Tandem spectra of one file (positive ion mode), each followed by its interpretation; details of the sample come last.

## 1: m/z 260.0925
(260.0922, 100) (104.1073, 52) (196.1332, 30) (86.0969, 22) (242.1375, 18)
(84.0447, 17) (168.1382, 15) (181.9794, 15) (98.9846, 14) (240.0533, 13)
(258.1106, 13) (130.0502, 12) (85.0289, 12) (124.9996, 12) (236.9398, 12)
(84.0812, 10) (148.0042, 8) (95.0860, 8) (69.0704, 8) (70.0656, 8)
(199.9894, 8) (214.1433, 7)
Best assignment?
Low-mass fragments fit 104.1073 C5H14NO+, 85.0289 C4H5O2+, 84.0447 C4H6NO+. Often a marker: 104.1073 (choline), 84.0447 (glutamate or glutamine fragment); isomers are possible. Formula: undetermined. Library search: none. Elutes at 106 s.

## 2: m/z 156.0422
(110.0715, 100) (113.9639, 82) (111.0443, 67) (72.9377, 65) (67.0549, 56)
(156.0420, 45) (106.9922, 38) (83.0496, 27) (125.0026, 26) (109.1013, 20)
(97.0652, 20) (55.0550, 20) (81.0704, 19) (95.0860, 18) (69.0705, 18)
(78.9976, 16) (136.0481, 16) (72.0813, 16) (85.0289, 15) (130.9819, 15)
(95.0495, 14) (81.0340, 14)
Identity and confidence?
Low-mass fragments fit 111.0443 C6H7O2+, 83.0496 C5H7O+, 72.0813 C4H10N+. Formula: undetermined. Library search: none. Elutes at 108 s.

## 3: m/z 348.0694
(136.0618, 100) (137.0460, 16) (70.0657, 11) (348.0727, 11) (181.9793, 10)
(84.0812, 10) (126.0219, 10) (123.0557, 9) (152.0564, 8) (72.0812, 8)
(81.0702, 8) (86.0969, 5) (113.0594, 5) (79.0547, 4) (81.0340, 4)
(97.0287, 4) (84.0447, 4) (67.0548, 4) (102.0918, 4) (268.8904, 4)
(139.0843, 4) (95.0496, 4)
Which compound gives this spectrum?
Tentatively adenosine 5'-monophosphate, Nc1ncnc2c1ncn2C1OC(COP(=O)(O)O)C(O)C1O (C10H14N5O7P, [M+H]+). A better scan would help confirm this. Elutes at 109 s.
Ranked candidates for C10H14N5O7P [M+H]+: 0.50 adenosine 5'-monophosphate, Nc1ncnc2c1ncn2C1OC(COP(=O)(O)O)C(O)C1O; 0.17 2'-Adenylic acid, Nc1ncnc2c1ncn2C1OC(CO)C(O)C1OP(=O)(O)O; 0.09 3'-AMP, Nc1ncnc2c1ncn2C1OC(CO)C(OP(=O)(O)O)C1O; 0.03 7-(5-O-phosphono-ribofuranosyl)-7H-purin-2-amine, N=c1nc2ncn(C3OC(COP(=O)(O)O)C(O)C3O)c2c[nH]1; 0.03 Alpha-adenosine monophosphate, Nc1ncnc2ncn(C3OC(COP(=O)(O)O)C(O)C3O)c12; 0.18 not listed

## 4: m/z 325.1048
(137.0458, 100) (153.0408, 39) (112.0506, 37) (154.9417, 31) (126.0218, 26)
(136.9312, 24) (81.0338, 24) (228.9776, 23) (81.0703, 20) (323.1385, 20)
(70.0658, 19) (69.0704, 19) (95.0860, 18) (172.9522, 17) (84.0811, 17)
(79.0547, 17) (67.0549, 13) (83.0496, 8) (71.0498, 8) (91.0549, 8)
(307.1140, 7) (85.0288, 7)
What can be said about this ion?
Low-mass fragments fit 112.0506 C4H6N3O+, 81.0703 C6H9+, 81.0338 C5H5O+. Formula: undetermined. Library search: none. Elutes at 110 s.

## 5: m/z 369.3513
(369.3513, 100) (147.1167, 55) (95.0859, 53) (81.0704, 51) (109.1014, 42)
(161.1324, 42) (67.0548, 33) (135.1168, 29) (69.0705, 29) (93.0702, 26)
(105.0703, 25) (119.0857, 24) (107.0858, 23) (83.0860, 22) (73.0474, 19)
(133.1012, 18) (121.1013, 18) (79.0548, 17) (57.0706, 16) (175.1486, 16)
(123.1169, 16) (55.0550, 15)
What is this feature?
Low-mass fragments fit 147.1167 C11H15+, 95.0859 C7H11+, 81.0704 C6H9+. Formula: undetermined. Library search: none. Elutes at 111 s.

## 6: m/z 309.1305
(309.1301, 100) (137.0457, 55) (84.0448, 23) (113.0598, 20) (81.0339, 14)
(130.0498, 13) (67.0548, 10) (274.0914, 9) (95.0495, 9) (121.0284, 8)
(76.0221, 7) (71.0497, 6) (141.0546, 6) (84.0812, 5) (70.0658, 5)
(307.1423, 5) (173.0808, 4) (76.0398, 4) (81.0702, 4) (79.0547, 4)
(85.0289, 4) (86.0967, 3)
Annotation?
Best ion formula, uncertain: C11H21N2O8+. A better scan would help confirm this. Elutes at 114 s.
Ranked candidates: 0.06 5-N-Acetyl-2-deoxy-2,3-didehydro-neuraminic acid, CC(=O)NC1C(O)C=C(C(=O)O)OC1C(O)C(O)CO as [M+NH4]+; 0.05 CC(=O)NC1C(O)CC(O)(C(=O)O)OC1C(O)C(O)CN as [M+H]+; 0.89 not listed

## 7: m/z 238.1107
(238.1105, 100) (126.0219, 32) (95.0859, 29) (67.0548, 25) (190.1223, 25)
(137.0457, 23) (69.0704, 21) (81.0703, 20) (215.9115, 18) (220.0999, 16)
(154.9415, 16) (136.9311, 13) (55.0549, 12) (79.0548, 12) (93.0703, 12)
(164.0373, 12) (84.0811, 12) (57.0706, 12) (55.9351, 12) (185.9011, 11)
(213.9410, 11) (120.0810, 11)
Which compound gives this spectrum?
Best ion formula, uncertain: C9H20NO4S+. The call may need more than this one scan. Elutes at 115 s.

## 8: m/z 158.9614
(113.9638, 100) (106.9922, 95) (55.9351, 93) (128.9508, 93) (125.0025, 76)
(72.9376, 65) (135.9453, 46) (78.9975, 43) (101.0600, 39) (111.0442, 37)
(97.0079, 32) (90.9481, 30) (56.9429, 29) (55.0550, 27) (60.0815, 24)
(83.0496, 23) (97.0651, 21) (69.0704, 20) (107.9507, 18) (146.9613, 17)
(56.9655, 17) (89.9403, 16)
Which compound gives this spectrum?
Reads as inorganic or metal-containing ion. Elutes at 116 s.

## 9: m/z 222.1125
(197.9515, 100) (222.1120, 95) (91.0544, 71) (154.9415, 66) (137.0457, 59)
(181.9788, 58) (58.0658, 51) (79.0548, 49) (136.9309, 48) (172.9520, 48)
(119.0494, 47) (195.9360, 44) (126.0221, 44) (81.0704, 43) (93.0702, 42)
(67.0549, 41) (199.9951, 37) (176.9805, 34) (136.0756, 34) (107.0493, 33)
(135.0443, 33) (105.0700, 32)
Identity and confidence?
Losses from the precursor: C5H7NO3 to 93.0702. The ion is C12H16NO3+. A better scan would help confirm this. Elutes at 116 s.

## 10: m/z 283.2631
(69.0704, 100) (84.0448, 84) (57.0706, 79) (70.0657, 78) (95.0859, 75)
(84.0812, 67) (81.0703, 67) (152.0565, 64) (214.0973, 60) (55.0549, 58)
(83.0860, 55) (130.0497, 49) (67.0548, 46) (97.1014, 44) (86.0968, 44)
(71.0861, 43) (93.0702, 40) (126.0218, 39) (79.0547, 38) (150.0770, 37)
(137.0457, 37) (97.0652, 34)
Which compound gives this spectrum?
Low-mass fragments fit 70.0657 C4H8N+, 69.0704 C5H9+, 57.0706 C4H9+. Often a marker: 70.0657 (proline immonium); isomers are possible. Formula: undetermined. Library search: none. Elutes at 117 s.

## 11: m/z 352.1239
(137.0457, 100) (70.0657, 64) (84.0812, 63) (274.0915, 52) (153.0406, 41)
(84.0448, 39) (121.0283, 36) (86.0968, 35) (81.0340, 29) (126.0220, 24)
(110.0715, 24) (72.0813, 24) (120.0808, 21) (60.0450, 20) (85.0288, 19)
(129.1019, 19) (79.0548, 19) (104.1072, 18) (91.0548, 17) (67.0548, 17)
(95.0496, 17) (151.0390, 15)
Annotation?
Likely formula C13H21NO10 ([M+H]+, ion C13H22NO10+). A better scan would help confirm this. Elutes at 117 s.
Ranked candidates for C13H21NO10 [M+H]+: 0.09 N-Acetyl-9-O-acetylneuraminic acid, CC(=O)NC1C(O)CC(O)(C(=O)O)OC1C(O)C(O)COC(C)=O; 0.05 CC(=O)NC1C(OC(C)=O)CC(O)(C(=O)O)OC1C(O)C(O)CO; 0.04 7-O-Acetyl-N-acetylneuraminic acid, CC(=O)NC1C(O)CC(O)(C(=O)O)OC1C(OC(C)=O)C(O)CO; 0.82 not listed

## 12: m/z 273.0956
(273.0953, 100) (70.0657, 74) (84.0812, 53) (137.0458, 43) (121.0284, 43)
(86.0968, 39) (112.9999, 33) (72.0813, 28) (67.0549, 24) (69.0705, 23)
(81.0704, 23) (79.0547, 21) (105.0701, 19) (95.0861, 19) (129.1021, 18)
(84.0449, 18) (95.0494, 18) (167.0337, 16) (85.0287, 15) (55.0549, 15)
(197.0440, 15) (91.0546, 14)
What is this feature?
Low-mass fragments fit 86.0968 C5H12N+, 84.0812 C5H10N+, 70.0657 C4H8N+. Often a marker: 86.0968 (leucine or isoleucine immonium), 84.0812 (lysine or pipecolate immonium), 70.0657 (proline immonium); isomers are possible. Formula: undetermined. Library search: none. Elutes at 117 s.

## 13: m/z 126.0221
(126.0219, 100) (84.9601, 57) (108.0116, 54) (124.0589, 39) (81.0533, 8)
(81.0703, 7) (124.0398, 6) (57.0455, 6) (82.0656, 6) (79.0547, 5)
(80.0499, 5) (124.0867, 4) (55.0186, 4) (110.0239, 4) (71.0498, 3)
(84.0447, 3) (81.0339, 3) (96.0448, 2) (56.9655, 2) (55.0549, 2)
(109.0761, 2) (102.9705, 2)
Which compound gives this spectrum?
Losses from the precursor: H2O to 108.0116. The ion is C2H8NO3S+. Elutes at 118 s.

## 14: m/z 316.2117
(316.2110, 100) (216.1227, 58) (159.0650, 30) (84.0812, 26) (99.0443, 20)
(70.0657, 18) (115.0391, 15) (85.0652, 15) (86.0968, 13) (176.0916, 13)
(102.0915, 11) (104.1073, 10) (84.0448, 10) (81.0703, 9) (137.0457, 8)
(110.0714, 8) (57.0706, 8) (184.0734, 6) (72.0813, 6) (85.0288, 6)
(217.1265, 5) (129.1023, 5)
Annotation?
Tentatively COC(=O)CCC(=O)OCCN1C(C)(C)CC(O)CC1(C)C or a related isomer (C16H29NO5, [M+H]+). Elutes at 118 s.
Ranked candidates for C16H29NO5 [M+H]+: 0.40 COC(=O)CCC(=O)OCCN1C(C)(C)CC(O)CC1(C)C; 0.25 C=C(CC(=O)OC)OOCCN1C(C)(C)CC(O)CC1(C)C; 0.05 COC(=O)CCC(=O)OCCN1C(C)(C)CCC(O)C1(C)C; 0.30 not listed

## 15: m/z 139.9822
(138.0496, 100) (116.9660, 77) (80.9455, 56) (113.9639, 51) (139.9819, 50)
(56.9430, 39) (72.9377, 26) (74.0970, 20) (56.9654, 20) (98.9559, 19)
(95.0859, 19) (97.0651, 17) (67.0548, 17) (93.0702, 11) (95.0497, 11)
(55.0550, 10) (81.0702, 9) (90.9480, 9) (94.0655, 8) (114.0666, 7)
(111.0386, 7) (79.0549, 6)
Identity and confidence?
Reads as inorganic or metal-containing ion. Elutes at 119 s.

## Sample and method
Source: Mus musculus
Mass spectrometer: Q Exactive
Material: heart slices
Extract: dichloromethane-methanol (3:1)
Method: C8 column, positive mode, Q Exactive
Project: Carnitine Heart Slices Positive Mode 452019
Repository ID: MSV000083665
